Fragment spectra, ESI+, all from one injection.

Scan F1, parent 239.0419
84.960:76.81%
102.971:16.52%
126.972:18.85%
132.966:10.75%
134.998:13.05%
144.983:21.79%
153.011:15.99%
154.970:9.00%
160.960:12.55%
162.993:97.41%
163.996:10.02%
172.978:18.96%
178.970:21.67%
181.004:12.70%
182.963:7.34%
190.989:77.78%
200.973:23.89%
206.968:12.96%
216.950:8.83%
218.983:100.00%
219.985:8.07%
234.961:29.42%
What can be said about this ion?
Reads as inorganic or metal-containing ion. Elutes at 13 s.

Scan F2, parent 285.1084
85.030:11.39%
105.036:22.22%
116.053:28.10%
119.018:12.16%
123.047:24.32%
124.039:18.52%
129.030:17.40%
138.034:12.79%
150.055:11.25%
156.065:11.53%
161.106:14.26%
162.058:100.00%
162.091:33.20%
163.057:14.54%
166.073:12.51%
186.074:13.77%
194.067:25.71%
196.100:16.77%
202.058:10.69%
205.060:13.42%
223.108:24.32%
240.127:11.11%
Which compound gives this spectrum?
Precursor loses C5H7NO3 to 156.065. By mass alone: 156.065 C7H10NO3+. Elutes at 20 s.

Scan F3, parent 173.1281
72.047:4.49%
72.082:31.81%
93.067:5.13%
114.091:100.00% "C6H12NO+"
131.117:12.24% "C6H15N2O+"
133.058:3.70%
165.066:8.78%
166.077:9.92%
What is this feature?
[M+H]+ of C8H16N2O2, probably N-(4-acetamidobutyl)acetamide, CC(=O)NCCCCNC(C)=O. Likely class: Carboxylic acids and derivatives. A better scan would help confirm this. Elutes at 29 s.
Structure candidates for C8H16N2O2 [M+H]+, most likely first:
- N-(4-acetamidobutyl)acetamide, CC(=O)NCCCCNC(C)=O, p=73%
- none of these, p=27%

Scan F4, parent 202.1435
70.066:7.35% "C4H8N+"
84.082:4.62%
86.058:4.16%
86.096:3.88%
98.975:5.50%
100.076:12.90% "C5H10NO+"
110.071:4.39%
112.076:5.83% "C6H10NO+"
114.092:5.92%
116.985:3.88%
128.017:5.50%
129.001:5.64%
131.001:4.58%
136.111:7.35% "C9H14N+"
138.127:12.21% "C9H16N+"
140.069:5.64%
144.064:5.27% "C6H10NO3+"
149.012:5.41%
156.109:6.10%
156.138:100.00% "C9H18NO+"
157.142:10.59%
167.027:4.90%
Annotation?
Likely formula C10H19NO3 ([M+H]+, ion C10H20NO3+). Likely class: Carboxylic acids and derivatives. A better scan would help confirm this. Elutes at 31 s.
Structure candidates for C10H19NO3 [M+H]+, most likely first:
- CC(=O)C(C)NC(CC(C)C)C(=O)O (in silico), p=7%
- CCC(C)C(NC(C)C(C)=O)C(=O)O (in silico), p=6%
- none of these, p=87%

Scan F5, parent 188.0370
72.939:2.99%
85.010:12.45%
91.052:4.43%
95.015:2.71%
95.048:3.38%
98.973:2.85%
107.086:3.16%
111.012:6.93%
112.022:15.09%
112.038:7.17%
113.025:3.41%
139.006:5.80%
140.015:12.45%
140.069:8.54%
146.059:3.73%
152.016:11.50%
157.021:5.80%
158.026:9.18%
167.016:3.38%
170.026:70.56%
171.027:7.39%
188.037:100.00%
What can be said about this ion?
Best ion formula, uncertain: C7H10NO3S+. This spectrum alone may not be enough to confirm it. Elutes at 33 s.

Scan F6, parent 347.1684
127.041:5.14%
130.999:5.03%
146.117:9.00%
149.010:5.19%
159.005:5.53%
163.038:4.36%
165.057:4.36%
167.024:4.47%
173.067:6.48%
183.099:5.76% "C8H16NaO3+"
185.114:82.62% "C8H18NaO3+"
187.093:17.43% "C7H16NaO4+"
203.026:4.53%
221.034:6.87%
246.134:8.66%
345.128:11.00%
347.169:100.00% "precursor"
Which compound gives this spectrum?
Likely formula C14H28O8 ([M+Na]+, ion C14H28NaO8+). A better scan would help confirm this. Elutes at 49 s.
Structure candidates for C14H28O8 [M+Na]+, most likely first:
- CCCCOCCOCCOC1OC(CO)C(O)C(O)C1O, p=30%
- none of these, p=70%

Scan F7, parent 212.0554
95.051:10.05%
105.046:6.35%
120.044:5.81% "C7H6NO+"
121.029:15.31% "C7H5O2+"
131.002:6.51%
133.030:4.51%
136.039:7.17% "C7H6NO2+"
138.055:14.88% "C7H8NO2+"
139.036:7.22%
139.056:6.03%
149.012:18.84%
153.043:11.29%
166.050:100.00% "C8H8NO3+"
166.086:6.95%
Which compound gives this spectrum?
Best ion formula, uncertain: C9H10NO5+. This spectrum alone may not be enough to confirm it. Elutes at 50 s.
Structure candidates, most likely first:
- Betalamic acid, O=CC=C1C=C(C(=O)O)NC(C(=O)O)C1 as [M+H]+, p=25%
- O=C(O)C(=O)C=CC1=CNC(C(=O)O)C1 as [M+H]+, p=14%
- 5-(L-alanin-3-yl)-2-hydroxy-cis,cis-muconate 6-semialdehyde, NC(CC(C=O)=CC=C(O)C(=O)O)C(=O)O as [M+H-H2O]+, p=4%
- none of these, p=57%

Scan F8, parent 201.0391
56.969:4.83%
82.065:4.17%
93.021:11.43%
118.066:9.56%
121.063:5.99%
126.090:11.48%
127.037:13.35%
128.985:6.48%
130.999:12.36%
143.074:6.21%
146.062:7.53%
149.012:8.62%
154.082:4.34%
155.034:100.00% "C7H7O4+"
156.038:5.05%
167.022:7.64%
177.007:4.94%
Best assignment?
Best ion formula, uncertain: C8H9O6+. This spectrum alone may not be enough to confirm it. Elutes at 55 s.

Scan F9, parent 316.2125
84.083:6.75%
85.065:7.04% "C5H9O+"
102.093:9.67%
115.040:11.16% "C5H7O3+"
121.099:7.68%
123.115:7.46%
131.002:8.81%
144.065:6.96% "C6H10NO3+"
147.045:10.38%
148.040:6.68%
149.012:13.50%
149.058:8.67% "C9H9O2+"
159.065:36.60% "C7H11O4+"
165.067:9.81%
167.022:10.66%
176.092:28.56% "C7H14NO4+"
216.123:100.00% "C10H18NO4+"
217.129:5.55%
316.211:22.60% "precursor"
What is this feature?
Best ion formula, uncertain: C16H30NO5+. A better scan would help confirm this. Elutes at 86 s.
Structure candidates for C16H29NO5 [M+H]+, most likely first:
- COC(=O)CCC(=O)OCCN1C(C)(C)CC(O)CC1(C)C, p=28%
- C=C(CC(=O)OC)OOCCN1C(C)(C)CC(O)CC1(C)C, p=12%
- none of these, p=60%

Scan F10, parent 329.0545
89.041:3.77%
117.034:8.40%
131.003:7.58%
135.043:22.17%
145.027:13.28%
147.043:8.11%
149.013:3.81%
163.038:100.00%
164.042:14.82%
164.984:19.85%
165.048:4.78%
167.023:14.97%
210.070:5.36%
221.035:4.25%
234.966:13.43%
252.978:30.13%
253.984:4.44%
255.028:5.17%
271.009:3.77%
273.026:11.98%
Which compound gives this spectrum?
Formula candidates: C11H13N4O6S+, score 0.53. If right, neutral C11H12N4O6S, [M+H]+. Under C11H13N4O6S+: assigned ions: 165.048 C8H9N2S+, 164.984 C4H5O5S+, 163.038 C9H7O3+, 147.043 C9H7O2+, 135.043 C8H7O2+, 117.034 C8H5O+. Elutes at 121 s.

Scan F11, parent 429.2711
70.063:6.93%
71.050:4.79% "C4H7O+"
71.072:5.67%
86.097:15.99%
105.070:6.80% "C8H9+"
133.065:6.80% "C9H9O+"
145.059:5.16%
163.036:9.70%
199.179:13.66%
203.051:11.65%
203.102:100.00% "C8H15N2O4+"
204.108:9.13%
237.026:5.04%
427.198:9.70%
Identity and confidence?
Likely formula C20H36N4O6 ([M+H]+, ion C20H37N4O6+). Likely class: Polypeptides. A better scan would help confirm this. Elutes at 137 s.

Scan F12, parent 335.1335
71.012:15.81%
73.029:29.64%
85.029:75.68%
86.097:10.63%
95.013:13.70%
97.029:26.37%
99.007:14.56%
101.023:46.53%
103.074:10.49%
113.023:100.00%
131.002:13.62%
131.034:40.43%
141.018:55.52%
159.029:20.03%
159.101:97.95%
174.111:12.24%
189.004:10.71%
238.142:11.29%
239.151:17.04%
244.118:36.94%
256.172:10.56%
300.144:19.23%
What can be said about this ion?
Precursor loses C6H8O6 to 159.101. By mass alone: 141.018 C6H5O4+, 113.023 C5H5O3+, 101.023 C4H5O3+, 99.007 C4H3O3+, 97.029 C5H5O2+, 95.013 C5H3O2+, 85.029 C4H5O2+, 71.012 C3H3O2+. Elutes at 154 s.

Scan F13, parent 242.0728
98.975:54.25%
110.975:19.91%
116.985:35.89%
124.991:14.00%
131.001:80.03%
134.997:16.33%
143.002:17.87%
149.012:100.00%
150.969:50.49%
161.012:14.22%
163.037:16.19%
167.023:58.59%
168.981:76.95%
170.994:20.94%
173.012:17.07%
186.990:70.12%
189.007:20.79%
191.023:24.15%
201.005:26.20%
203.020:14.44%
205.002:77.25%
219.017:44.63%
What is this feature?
Probably not a sample metabolite as such: calcium adduct ion, CaC6H20NO4S+. Elutes at 154 s.

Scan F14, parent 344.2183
70.067:51.81%
72.080:11.89% "C4H10N+"
116.068:5.43%
130.085:12.30%
139.037:7.49%
148.097:46.61% "C6H14NO3+"
158.083:20.35% "C10H10N2+•"
163.036:5.77%
167.104:9.42%
169.133:19.73% "C9H17N2O+"
171.111:7.56%
179.032:5.43%
227.135:8.87%
245.149:100.00% "C11H21N2O4+"
246.152:13.54%
301.071:5.50%
What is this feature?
Likely formula C16H29N3O5 ([M+H]+, ion C16H30N3O5+). A better scan would help confirm this. Elutes at 158 s.

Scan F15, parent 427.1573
98.976:6.97%
119.049:12.98% "C8H7O+"
120.082:10.25%
147.043:100.00% "C9H7O2+"
147.118:11.34%
148.048:9.88%
150.077:87.84%
158.997:10.06%
177.003:8.47% "C5H5O7+"
189.127:8.20%
213.078:5.83%
222.085:12.43%
229.155:9.56%
281.107:13.89%
295.118:5.74%
299.120:5.51% "C8H19N4O8+"
305.109:5.60% "C10H17N4O7+"
323.115:28.88%
324.120:6.97%
341.127:22.63%
365.126:6.51%
425.150:15.89%
What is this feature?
Best ion formula, uncertain: C16H23N6O8+. Elutes at 163 s.
Structure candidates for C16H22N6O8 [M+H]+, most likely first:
- CC(O)C(NC(=O)N(C)c1ncnc2c1ncn2C1OC(CO)C(O)C1O)C(=O)O, p=49%
- none of these, p=51%

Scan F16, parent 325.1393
81.034:4.12% "C5H5O+"
85.029:2.81%
91.053:4.12% "C7H7+"
95.087:2.78%
123.120:3.06%
126.038:3.62%
145.075:3.73%
147.092:6.26% "C9H11N2+"
156.049:5.95%
168.117:3.64%
173.071:12.77% "C10H9N2O+"
175.085:14.64%
182.997:2.92%
191.081:100.00% "C10H11N2O2+"
192.085:10.91%
202.106:3.98%
205.097:3.87%
208.027:3.12%
219.016:2.87%
249.028:5.34%
291.041:3.76%
307.126:6.82%
Best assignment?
Tentatively Quinoxalinedione + 2Methyl +, Cc1cc2[nH]c(=O)c(=O)n(CC(O)C(O)C(O)CO)c2cc1C (C15H20N2O6, [M+H]+). A better scan would help confirm this. Elutes at 166 s.
Structure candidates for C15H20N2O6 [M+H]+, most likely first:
- Quinoxalinedione + 2Methyl +, Cc1cc2[nH]c(=O)c(=O)n(CC(O)C(O)C(O)CO)c2cc1C, p=68%
- Cc1cc2[nH]c(=O)c(=O)[nH]c2c(CC(O)C(O)C(O)CO)c1C, p=4%
- none of these, p=28%

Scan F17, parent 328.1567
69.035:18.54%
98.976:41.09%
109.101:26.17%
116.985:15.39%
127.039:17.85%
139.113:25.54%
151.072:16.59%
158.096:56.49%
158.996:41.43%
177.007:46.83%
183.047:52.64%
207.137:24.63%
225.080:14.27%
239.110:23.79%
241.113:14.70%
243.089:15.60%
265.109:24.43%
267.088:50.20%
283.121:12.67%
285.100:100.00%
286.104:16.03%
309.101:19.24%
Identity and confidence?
By mass alone: 158.096 C11H12N+, 127.039 C6H7O3+, 109.101 C8H13+. Elutes at 183 s.

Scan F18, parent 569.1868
85.029:3.05%
97.029:5.32% "C5H5O2+"
107.049:90.67% "C7H7O+"
108.052:6.68%
115.039:5.71% "C5H7O3+"
127.039:4.65% "C6H7O3+"
133.049:2.78%
145.050:3.69%
149.059:8.59% "C9H9O2+"
169.049:39.36% "C8H9O4+"
170.053:3.97%
211.060:2.28%
275.091:100.00% "C15H15O5+"
276.095:16.81%
277.097:2.32%
287.092:2.19%
299.092:2.08%
317.102:4.67% "C17H17O6+"
341.102:3.45%
353.102:2.91%
Best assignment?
Likely formula C26H32O14 ([M+H]+, ion C26H33O14+). Likely class: Flavonoids. Elutes at 207 s.
Structure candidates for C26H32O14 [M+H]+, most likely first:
- O=C(CCc1ccc(O)cc1)c1c(O)cc(O)cc1OC1OC(COC2OCC(O)C(O)C2O)C(O)C(O)C1O, p=30%
- Phloretin xylosyl-galactoside, O=C(CCc1ccc(O)cc1)c1c(O)cc(O)cc1OC1OC(CO)C(O)C(O)C1OC1OC(CO)C(O)C1O, p=4%
- none of these, p=66%

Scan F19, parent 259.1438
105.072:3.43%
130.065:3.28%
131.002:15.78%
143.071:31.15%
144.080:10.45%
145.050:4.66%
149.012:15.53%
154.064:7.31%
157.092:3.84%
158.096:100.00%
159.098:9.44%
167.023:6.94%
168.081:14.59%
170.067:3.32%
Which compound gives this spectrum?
Precursor loses C3H9NO2 to 168.081. By mass alone: 158.096 C11H12N+, 144.080 C10H10N+. Elutes at 213 s.

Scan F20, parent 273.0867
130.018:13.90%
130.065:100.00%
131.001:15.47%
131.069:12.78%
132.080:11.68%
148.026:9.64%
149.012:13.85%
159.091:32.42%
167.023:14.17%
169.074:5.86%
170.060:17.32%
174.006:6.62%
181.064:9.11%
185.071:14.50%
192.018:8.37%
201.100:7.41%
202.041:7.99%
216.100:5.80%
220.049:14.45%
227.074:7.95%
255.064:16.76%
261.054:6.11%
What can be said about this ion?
Formula candidates: C14H13N2O4+, score 0.61. If right, neutral C14H12N2O4, [M+H]+. Under C14H13N2O4+: main product ions: 185.071 C11H9N2O+, 181.064 C13H9O+, 170.060 C11H8NO+, 159.091 C10H11N2+, 132.080 C9H10N+, 130.065 C9H8N+. Elutes at 250 s.

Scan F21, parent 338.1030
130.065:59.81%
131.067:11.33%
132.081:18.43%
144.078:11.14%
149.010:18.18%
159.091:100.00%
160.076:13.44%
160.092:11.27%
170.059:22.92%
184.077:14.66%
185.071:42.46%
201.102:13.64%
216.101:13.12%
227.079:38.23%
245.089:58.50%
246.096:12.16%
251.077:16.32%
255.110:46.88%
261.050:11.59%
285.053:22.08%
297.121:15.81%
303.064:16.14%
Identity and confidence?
By mass alone: 159.091 C10H11N2+, 132.081 C9H10N+, 130.065 C9H8N+. Often a marker: 159.091 (tryptophan immonium), 130.065 (indole methylene); isomers are possible. Elutes at 250 s.

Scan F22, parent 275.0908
107.049:100.00% "C7H7O+"
108.053:9.16%
131.002:8.02%
147.044:10.92% "C9H7O2+"
149.013:4.20%
151.036:3.19%
153.018:30.54% "C7H5O4+"
169.051:9.45%
181.040:3.32%
201.012:3.70%
Which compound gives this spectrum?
[M+H]+ of C15H14O5; probably phloretin, O=C(CCc1ccc(O)cc1)c1c(O)cc(O)cc1O or a near isomer. Likely class: Linear 1,3-diarylpropanoids. Elutes at 262 s.
Structure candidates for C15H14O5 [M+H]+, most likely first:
- phloretin, O=C(CCc1ccc(O)cc1)c1c(O)cc(O)cc1O, p=44%
- none of these, p=56%

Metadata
Source given for the study: food metagenome
MS platform: maXis
Material: supernatant from fermenting juice
Method: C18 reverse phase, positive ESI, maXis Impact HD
Extract: methanol
Time: day 21 of fermentation
Latitude and longitude as deposited: 33.07 N, 116.59 W
Strain: apple variety Ribston Pippen
Title: GFOP - Food - Plate1-26;28
Accession: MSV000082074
